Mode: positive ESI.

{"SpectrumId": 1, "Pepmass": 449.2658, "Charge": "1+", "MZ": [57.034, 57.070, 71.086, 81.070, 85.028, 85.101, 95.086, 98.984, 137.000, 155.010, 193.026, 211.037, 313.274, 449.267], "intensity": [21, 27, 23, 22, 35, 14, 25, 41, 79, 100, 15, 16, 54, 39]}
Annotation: Ion formula probably C22H42O7P+. Another ion of the same compound would help confirm this. It comes off at 381 s.
Assigned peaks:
449.267 C22H42O7P+ (precursor)
313.274 C19H37O3+
211.037 C6H12O6P+
193.026 C6H10O5P+
155.010 C3H8O5P+
137.000 C3H6O4P+
98.984 H4O4P+
95.086 C7H11+
85.101 C6H13+
85.028 C4H5O2+
81.070 C6H9+
71.086 C5H11+
57.070 C4H9+
57.034 C3H5O+

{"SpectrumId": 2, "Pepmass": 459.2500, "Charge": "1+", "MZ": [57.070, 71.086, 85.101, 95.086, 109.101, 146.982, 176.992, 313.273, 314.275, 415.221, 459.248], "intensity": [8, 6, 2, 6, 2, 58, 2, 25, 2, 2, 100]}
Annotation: Ion formula probably C21H41NaO7P+. Class: Glycerophospholipids. It comes off at 371 s.
Assigned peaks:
459.248 C21H41NaO7P+ (precursor)
313.273 C19H37O3+
146.982 C2H5NaO4P+
95.086 C7H11+
85.101 C6H13+
71.086 C5H11+
57.070 C4H9+
Ranked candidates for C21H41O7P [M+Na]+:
CCCCCCCCCCCCCCCC(=O)OCC(O)COP1(=O)OCCO1 (in silico): 12%
none of these: 88%

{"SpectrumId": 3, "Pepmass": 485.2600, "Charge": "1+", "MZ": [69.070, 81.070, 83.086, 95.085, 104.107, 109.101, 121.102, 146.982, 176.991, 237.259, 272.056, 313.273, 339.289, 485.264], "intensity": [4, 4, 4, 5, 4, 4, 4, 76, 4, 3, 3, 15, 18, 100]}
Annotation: Low-mass fragments fit 109.101 C8H13+, 104.107 C5H14NO+, 95.085 C7H11+, 83.086 C6H11+, 69.070 C5H9+. It comes off at 381 s.

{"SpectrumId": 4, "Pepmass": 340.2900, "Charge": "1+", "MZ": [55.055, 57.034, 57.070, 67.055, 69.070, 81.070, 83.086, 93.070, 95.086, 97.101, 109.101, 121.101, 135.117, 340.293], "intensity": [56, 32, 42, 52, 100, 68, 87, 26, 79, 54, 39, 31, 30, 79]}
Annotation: Low-mass fragments fit 135.117 C10H15+, 121.101 C9H13+, 109.101 C8H13+, 97.101 C7H13+, 95.086 C7H11+, 93.070 C7H9+, 83.086 C6H11+, 81.070 C6H9+, 69.070 C5H9+, 67.055 C5H7+, 57.070 C4H9+, 57.034 C3H5O+, 55.055 C4H7+. It comes off at 373 s.

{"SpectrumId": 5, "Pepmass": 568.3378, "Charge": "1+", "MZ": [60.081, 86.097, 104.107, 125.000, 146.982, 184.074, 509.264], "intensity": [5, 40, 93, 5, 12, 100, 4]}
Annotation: Tentatively the lipid LPC 22:6 (C30H50NO7P, [M+H]+). It comes off at 383 s.
Assigned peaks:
184.074 C5H15NO4P+
125.000 C2H6O4P+
104.107 C5H14NO+
86.097 C5H12N+
60.081 C3H10N+

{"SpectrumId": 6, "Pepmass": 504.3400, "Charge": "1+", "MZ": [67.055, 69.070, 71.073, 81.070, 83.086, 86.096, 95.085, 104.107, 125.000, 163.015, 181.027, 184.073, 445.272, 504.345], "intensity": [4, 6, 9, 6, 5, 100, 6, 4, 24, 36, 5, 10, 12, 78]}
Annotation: Tentatively the lipid LPC O-16:0 (C24H52NO6P, [M+Na]+). This scan alone may not settle the call. It comes off at 377 s.
Assigned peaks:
504.345 C24H52NNaO6P+ (precursor)
104.107 C5H14NO+
95.085 C7H11+
86.096 C5H12N+
83.086 C6H11+
81.070 C6H9+
69.070 C5H9+
67.055 C5H7+

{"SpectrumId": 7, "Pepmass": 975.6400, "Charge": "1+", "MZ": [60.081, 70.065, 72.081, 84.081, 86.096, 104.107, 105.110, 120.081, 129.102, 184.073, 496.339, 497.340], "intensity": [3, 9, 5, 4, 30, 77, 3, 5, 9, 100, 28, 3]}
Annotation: Low-mass fragments fit 104.107 C5H14NO+, 86.096 C5H12N+, 72.081 C4H10N+, 70.065 C4H8N+. Possible markers: 104.107 (choline). It comes off at 372 s.

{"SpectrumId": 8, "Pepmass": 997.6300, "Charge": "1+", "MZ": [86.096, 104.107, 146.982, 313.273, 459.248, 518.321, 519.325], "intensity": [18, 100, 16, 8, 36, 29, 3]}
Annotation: Low-mass fragments fit 104.107 C5H14NO+, 86.096 C5H12N+. Possible markers: 104.107 (choline). It comes off at 374 s.

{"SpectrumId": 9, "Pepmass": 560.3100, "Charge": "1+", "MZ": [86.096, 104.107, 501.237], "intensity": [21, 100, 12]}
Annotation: Likely the lipid LPC 18:1 (C26H52NO7P, [M+K]+). It comes off at 380 s.
Assigned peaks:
501.237 C23H43KO7P+ (C3H9N lost)
104.107 C5H14NO+
86.096 C5H12N+

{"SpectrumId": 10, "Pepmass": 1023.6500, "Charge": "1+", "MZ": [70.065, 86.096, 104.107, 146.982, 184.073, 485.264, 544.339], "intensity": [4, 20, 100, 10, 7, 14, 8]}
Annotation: Low-mass fragments fit 104.107 C5H14NO+, 86.096 C5H12N+. Possible markers: 104.107 (choline). It comes off at 380 s.

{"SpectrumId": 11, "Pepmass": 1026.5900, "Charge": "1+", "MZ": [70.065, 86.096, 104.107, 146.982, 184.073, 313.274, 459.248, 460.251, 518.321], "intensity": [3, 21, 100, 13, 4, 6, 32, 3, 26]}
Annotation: Low-mass fragments fit 104.107 C5H14NO+, 86.096 C5H12N+. Possible markers: 104.107 (choline). It comes off at 372 s.

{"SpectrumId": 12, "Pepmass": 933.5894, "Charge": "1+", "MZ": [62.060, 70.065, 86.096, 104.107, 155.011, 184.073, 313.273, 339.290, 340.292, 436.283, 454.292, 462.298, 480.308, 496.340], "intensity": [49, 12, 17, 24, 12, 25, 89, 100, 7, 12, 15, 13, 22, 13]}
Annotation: Low-mass fragments fit 104.107 C5H14NO+, 86.096 C5H12N+, 70.065 C4H8N+, 62.060 C2H8NO+. Possible markers: 104.107 (choline). It comes off at 375 s.

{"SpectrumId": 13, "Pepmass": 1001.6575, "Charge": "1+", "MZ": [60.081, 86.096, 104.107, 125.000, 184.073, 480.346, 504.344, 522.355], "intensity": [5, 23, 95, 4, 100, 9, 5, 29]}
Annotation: Low-mass fragments fit 104.107 C5H14NO+, 86.096 C5H12N+, 60.081 C3H10N+. Possible markers: 104.107 (choline). It comes off at 377 s.

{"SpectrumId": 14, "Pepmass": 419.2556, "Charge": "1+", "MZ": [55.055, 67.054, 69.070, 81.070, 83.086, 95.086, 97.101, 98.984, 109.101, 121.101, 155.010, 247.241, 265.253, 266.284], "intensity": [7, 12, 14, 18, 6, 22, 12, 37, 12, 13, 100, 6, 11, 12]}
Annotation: Tentatively CPA(18:1(9Z)/0:0), CCCCCCCCC=CCCCCCCCC(=O)OCC1COP(=O)(O)O1 or a related isomer (C21H39O6P, [M+H]+). Class: Glycerophospholipids. It comes off at 376 s.
Assigned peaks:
265.253 C18H33O+
247.241 C18H31+
155.010 C3H8O5P+
121.101 C9H13+
109.101 C8H13+
98.984 H4O4P+
97.101 C7H13+
95.086 C7H11+
83.086 C6H11+
81.070 C6H9+
69.070 C5H9+
67.054 C5H7+
55.055 C4H7+

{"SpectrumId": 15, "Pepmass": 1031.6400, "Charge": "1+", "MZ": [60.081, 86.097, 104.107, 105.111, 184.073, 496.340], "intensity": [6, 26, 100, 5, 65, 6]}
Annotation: Low-mass fragments fit 104.107 C5H14NO+, 86.097 C5H12N+, 60.081 C3H10N+. Possible markers: 104.107 (choline). It comes off at 371 s.

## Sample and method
Sample origin: Mus musculus
Mass spectrometer: Q Exactive
Extract: methanol-water (1:1)
Material: duodenum
Method: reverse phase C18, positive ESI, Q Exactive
Study: ABX 3D Mouse Plates 1-16
Tags: 3DMouse
